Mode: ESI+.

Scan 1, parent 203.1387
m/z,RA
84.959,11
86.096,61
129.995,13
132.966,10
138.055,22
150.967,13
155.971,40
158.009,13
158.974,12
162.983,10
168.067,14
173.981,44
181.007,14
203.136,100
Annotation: By mass alone: 86.096 C5H12N+. Possible markers: 86.096 (leucine or isoleucine immonium). Formula: undetermined. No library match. It comes off at 53 s.

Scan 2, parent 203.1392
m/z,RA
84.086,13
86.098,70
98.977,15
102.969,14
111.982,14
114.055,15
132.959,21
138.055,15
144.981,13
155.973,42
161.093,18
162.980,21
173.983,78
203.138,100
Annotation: Ion formula C9H19N2O3+; adduct and structure open. This scan alone may not settle the call. Much of the strong signal is not assigned to this ion. It comes off at 55 s.

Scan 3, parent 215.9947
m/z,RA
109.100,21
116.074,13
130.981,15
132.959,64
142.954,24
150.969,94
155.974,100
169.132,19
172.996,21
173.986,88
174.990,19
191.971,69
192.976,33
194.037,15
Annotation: Likely inorganic or metal-containing ion. It comes off at 39 s.

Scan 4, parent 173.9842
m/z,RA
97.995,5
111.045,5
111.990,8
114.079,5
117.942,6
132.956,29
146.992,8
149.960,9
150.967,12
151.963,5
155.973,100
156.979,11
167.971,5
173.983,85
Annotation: Tentative composition C3H3ClFN3NaO+. This scan alone may not settle the call. It comes off at 60 s.
Annotated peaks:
- 155.973 C3HClFN3Na+ loss of H2O
- 173.983 precursor

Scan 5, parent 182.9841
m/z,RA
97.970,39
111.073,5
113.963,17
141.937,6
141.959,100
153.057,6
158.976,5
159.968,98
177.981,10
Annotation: Likely inorganic or metal-containing ion. It comes off at 62 s.

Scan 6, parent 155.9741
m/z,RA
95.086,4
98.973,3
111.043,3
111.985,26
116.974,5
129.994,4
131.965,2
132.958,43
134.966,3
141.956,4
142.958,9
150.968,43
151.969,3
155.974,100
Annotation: Likely inorganic or metal-containing ion. It comes off at 40 s.

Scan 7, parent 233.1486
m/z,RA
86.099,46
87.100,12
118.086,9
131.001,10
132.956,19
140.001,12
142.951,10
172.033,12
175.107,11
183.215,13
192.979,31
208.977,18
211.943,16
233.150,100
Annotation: Tentative composition C10H21N2O4+. This scan alone may not settle the call. Much of the strong signal is not assigned to this ion. It comes off at 41 s.

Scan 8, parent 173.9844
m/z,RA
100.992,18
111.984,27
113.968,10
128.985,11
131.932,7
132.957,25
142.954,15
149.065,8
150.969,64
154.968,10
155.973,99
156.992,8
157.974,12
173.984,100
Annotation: Likely inorganic or metal-containing ion. It comes off at 59 s.

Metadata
Organism: Mus musculus
Mass spectrometer: maXis
Run details: extract: ethanol-water (9:1); time: 11 months; health: NASH, obesity, HCC; method: reverse phase C18, ESI positive, maXis Impact HD; material: feces; antibiotics: none; strain: C57Bl/6; genotype: wild type; treatment: high-fat diet
Dataset: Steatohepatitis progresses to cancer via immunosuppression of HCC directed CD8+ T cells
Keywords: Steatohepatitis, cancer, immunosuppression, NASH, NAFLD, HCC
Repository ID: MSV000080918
